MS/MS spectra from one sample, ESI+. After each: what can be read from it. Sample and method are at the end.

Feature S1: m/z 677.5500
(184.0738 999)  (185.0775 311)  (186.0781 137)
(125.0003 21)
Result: Reads as inorganic or metal-containing ion. A better scan would help confirm this. Confidence 0.76. Retention time: 967 s.

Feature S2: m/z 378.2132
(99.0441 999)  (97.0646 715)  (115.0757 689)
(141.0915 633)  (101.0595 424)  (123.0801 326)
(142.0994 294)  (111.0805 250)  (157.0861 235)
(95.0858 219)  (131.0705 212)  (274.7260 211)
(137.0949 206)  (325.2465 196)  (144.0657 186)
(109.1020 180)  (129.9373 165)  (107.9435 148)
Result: Formula candidates: C17H32NO8+ (79% of fragment height). The first would be C17H28O8 as [M+NH4]+. Under C17H32NO8+: assigned ions: 157.0861 C8H13O3+, 141.0915 C8H13O2+, 131.0705 C6H11O3+, 123.0801 C8H11O+, 115.0757 C6H11O2+, 111.0805 C7H11O+, 109.1020 C8H13+, 101.0595 C5H9O2+, 99.0441 C5H7O2+, 97.0646 C6H9O+, 95.0858 C7H11+. Retention time: 969 s.

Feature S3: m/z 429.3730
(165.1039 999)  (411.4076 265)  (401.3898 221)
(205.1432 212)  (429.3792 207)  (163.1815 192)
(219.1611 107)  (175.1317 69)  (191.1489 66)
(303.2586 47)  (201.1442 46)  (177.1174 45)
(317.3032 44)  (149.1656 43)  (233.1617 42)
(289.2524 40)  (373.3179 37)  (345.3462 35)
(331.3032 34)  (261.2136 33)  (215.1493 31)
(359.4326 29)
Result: Composition C29H49O2+; not identified further. A better scan would help confirm this. Much of the strong signal is not assigned to this ion. Retention time: 955 s.

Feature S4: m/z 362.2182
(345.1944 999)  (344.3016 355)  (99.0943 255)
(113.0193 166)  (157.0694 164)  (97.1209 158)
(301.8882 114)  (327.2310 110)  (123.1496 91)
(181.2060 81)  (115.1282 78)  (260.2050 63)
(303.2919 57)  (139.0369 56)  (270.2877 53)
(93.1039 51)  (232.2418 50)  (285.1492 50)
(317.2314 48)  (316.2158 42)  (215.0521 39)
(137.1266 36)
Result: Composition C17H32NO7+; not identified further. A better scan would help confirm this. Retention time: 923 s.

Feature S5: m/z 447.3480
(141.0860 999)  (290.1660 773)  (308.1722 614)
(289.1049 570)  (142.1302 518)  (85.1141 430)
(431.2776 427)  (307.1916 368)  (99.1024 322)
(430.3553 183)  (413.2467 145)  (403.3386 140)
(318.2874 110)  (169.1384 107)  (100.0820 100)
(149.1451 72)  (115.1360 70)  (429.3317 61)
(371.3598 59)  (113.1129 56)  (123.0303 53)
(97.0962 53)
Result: Ion formula probably C28H47O4+. A better scan would help confirm this. Much of the strong signal is not assigned to this ion. Retention time: 911 s.

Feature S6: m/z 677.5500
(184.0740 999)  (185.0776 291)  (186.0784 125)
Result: Reads as inorganic or metal-containing ion. A better scan would help confirm this. Confidence 0.74. Retention time: 955 s.

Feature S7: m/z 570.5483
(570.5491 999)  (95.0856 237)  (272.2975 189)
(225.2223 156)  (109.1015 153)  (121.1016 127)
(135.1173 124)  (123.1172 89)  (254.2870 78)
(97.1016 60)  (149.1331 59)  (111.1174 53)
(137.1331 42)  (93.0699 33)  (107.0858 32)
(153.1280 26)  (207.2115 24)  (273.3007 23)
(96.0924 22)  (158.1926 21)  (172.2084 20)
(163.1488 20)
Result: By mass alone: 163.1488 C12H19+, 153.1280 C10H17O+, 149.1331 C11H17+, 137.1331 C10H17+, 135.1173 C10H15+, 123.1172 C9H15+, 121.1016 C9H13+, 111.1174 C8H15+, 109.1015 C8H13+, 107.0858 C8H11+, 97.1016 C7H13+, 95.0856 C7H11+, 93.0699 C7H9+. Retention time: 936 s.

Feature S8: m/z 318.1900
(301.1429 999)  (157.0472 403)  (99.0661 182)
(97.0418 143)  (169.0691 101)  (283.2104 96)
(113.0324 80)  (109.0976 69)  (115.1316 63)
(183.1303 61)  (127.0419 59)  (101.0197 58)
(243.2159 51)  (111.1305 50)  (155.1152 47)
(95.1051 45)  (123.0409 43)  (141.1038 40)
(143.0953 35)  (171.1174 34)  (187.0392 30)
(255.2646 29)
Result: Composition C15H28NO6+; not identified further. A better scan would help confirm this. Much of the strong signal is not assigned to this ion. Retention time: 949 s.

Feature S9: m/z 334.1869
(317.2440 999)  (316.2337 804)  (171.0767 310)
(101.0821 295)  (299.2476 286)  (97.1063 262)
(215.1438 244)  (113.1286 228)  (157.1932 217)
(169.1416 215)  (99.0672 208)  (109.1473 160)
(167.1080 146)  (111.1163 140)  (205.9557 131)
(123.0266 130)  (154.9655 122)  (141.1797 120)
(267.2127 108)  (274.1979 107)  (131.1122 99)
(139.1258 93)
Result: By mass alone: 171.0767 C7H11N2O3+, 101.0821 C3H9N4+. Retention time: 909 s.

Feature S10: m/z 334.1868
(215.1284 999)(C11H19O4+)  (97.0649 401)(C6H9O+)  (99.0441 352)(C5H7O2+)
(101.0599 239)(C5H9O2+)  (131.0707 213)(C6H11O3+)  (113.0597 195)(C6H9O2+)
(115.0753 180)(C6H11O2+)  (241.2732 171)  (169.0863 165)(C9H13O3+)
(109.0648 111)(C7H9O+)  (111.0805 93)(C7H11O+)  (297.9713 82)
(95.0861 81)(C7H11+)  (231.1848 76)  (316.1868 73)
(193.8710 71)  (217.8536 70)  (245.9201 65)
(91.0543 63)(C7H7+)  (142.9738 62)
Result: Ion formula probably C15H28NO7+. The call may need more than this one scan. Confidence 0.77. Retention time: 958 s.

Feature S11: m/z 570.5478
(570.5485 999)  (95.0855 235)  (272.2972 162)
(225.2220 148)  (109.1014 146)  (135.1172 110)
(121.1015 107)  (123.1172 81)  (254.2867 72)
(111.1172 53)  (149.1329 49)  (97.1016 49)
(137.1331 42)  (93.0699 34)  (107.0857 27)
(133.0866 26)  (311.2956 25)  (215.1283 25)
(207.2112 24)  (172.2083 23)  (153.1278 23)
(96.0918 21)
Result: By mass alone: 153.1278 C10H17O+, 149.1329 C11H17+, 137.1331 C10H17+, 135.1172 C10H15+, 133.0866 C6H13O3+, 123.1172 C9H15+, 121.1015 C9H13+, 111.1172 C8H15+, 109.1014 C8H13+, 107.0857 C8H11+, 97.1016 C7H13+, 95.0855 C7H11+, 93.0699 C7H9+. Retention time: 943 s.

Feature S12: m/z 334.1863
(215.1286 999)(C11H19O4+)  (97.0648 941)(C6H9O+)  (169.0862 589)(C9H13O3+)
(115.0754 543)(C6H11O2+)  (101.0597 525)(C5H9O2+)  (113.0602 465)(C6H9O2+)
(99.0441 451)(C5H7O2+)  (131.0706 384)(C6H11O3+)  (123.0803 272)(C8H11O+)
(111.0444 238)(C6H7O2+)  (241.2720 232)  (95.0855 218)(C7H11+)
(137.0976 204)  (109.0649 180)(C7H9O+)  (141.0904 177)(C8H13O2+)
(157.0858 160)(C8H13O3+)  (316.1762 159)(C15H26NO6+ (H2O lost))  (91.0540 156)(C7H7+)
(316.1490 151)  (118.1178 140)  (293.3593 137)
(324.0038 133)
Result: Ion formula probably C15H28NO7+. The call may need more than this one scan. Confidence 0.81. Retention time: 946 s.

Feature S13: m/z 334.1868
(97.0648 999)(C6H9O+)  (215.1287 990)(C11H19O4+)  (99.0438 651)(C5H7O2+)
(101.0598 604)(C5H9O2+)  (113.0598 554)(C6H9O2+)  (115.0754 515)(C6H11O2+)
(169.0861 475)(C9H13O3+)  (109.0653 260)(C7H9O+)  (215.1945 211)
(274.1098 209)  (269.2218 201)  (91.0548 196)(C7H7+)
(230.9920 183)  (191.9840 178)  (204.8088 176)
(252.1317 175)  (152.9326 169)  (240.2670 166)
(156.1635 160)
Result: Ion formula probably C15H28NO7+. A better scan would help confirm this. Confidence 0.71. Retention time: 937 s.

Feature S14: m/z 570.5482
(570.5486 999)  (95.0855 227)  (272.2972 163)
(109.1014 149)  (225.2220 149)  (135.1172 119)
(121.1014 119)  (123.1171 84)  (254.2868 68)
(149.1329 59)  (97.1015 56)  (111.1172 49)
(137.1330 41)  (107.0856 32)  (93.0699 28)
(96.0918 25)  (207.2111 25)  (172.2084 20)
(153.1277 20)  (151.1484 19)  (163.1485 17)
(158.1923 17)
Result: By mass alone: 163.1485 C12H19+, 153.1277 C10H17O+, 151.1484 C11H19+, 149.1329 C11H17+, 137.1330 C10H17+, 135.1172 C10H15+, 123.1171 C9H15+, 121.1014 C9H13+, 111.1172 C8H15+, 109.1014 C8H13+, 107.0856 C8H11+, 97.1015 C7H13+, 95.0855 C7H11+, 93.0699 C7H9+. Retention time: 962 s.

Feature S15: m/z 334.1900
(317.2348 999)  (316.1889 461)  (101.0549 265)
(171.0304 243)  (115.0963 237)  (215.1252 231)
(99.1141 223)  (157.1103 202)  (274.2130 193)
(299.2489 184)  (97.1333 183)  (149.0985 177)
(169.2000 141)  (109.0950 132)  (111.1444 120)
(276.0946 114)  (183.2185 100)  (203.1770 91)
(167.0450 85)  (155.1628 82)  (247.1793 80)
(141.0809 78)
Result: No confident match or formula. Retention time: 927 s.

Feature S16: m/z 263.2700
(132.1386 999)(C7H18NO+)  (104.9924 101)  (245.1543 47)
(245.1175 29)
Result: Ion formula probably C14H35N2O2+. Confidence 0.74. Retention time: 919 s.

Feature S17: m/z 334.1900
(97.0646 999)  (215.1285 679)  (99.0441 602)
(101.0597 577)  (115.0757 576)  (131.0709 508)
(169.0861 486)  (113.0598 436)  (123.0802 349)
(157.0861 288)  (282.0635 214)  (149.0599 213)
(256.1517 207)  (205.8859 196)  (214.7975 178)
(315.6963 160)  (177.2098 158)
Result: By mass alone: 157.0861 C8H13O3+, 131.0709 C6H11O3+, 115.0757 C6H11O2+, 113.0598 C6H9O2+, 101.0597 C5H9O2+, 99.0441 C5H7O2+. Retention time: 926 s.

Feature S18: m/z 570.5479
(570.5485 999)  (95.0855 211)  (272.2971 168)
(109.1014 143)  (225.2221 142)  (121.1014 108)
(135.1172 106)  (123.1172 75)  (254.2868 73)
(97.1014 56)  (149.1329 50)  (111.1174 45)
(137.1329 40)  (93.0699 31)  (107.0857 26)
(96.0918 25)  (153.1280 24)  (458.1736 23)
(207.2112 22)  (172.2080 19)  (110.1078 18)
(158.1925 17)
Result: By mass alone: 153.1280 C10H17O+, 149.1329 C11H17+, 137.1329 C10H17+, 135.1172 C10H15+, 123.1172 C9H15+, 121.1014 C9H13+, 111.1174 C8H15+, 109.1014 C8H13+, 107.0857 C8H11+, 97.1014 C7H13+, 95.0855 C7H11+, 93.0699 C7H9+. Retention time: 950 s.

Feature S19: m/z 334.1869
(215.1285 999)(C11H19O4+)  (113.0598 594)(C6H9O2+)  (97.0647 570)(C6H9O+)
(99.0440 508)(C5H7O2+)  (115.0757 443)(C6H11O2+)  (101.0596 373)(C5H9O2+)
(131.0709 341)(C6H11O3+)  (169.0856 247)(C9H13O3+)  (109.0657 245)(C7H9O+)
(95.0851 225)(C7H11+)  (111.0813 191)(C7H11O+)  (157.0863 167)(C8H13O3+)
(316.1793 152)  (109.1001 151)  (91.0537 123)(C7H7+)
(260.8215 122)  (141.0914 117)(C8H13O2+)  (159.8740 110)
(153.0010 102)
Result: Ion formula probably C15H28NO7+. The call may need more than this one scan. Confidence 0.78. Retention time: 907 s.

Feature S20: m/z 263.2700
(132.1387 999)(C7H18NO+)  (104.9925 111)  (245.1542 48)
(245.1177 28)  (146.1544 22)  (217.1597 21)
(203.1071 21)
Result: Ion formula probably C14H35N2O2+. Confidence 0.74. Retention time: 930 s.

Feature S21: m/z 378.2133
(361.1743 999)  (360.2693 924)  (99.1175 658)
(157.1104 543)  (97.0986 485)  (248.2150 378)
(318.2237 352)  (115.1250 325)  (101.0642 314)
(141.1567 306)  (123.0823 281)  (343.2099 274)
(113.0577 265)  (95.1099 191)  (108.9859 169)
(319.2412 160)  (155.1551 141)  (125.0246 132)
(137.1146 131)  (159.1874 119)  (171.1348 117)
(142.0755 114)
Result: By mass alone: 155.1551 C9H19N2+, 99.1175 C7H15+. Retention time: 905 s.

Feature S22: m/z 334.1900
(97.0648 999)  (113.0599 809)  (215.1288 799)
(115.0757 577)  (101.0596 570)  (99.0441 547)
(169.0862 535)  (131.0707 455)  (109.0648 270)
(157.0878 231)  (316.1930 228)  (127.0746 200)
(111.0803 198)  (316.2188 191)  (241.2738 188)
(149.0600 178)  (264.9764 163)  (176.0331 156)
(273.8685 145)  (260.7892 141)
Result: By mass alone: 131.0707 C6H11O3+, 115.0757 C6H11O2+, 113.0599 C6H9O2+, 109.0648 C7H9O+, 99.0441 C5H7O2+, 97.0648 C6H9O+. Retention time: 917 s.

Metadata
Organism: Homo sapiens
Acquired on: LTQ Velos ETD
Material: blood plasma
Method: LC-MS/MS lipidomics, positive mode
Data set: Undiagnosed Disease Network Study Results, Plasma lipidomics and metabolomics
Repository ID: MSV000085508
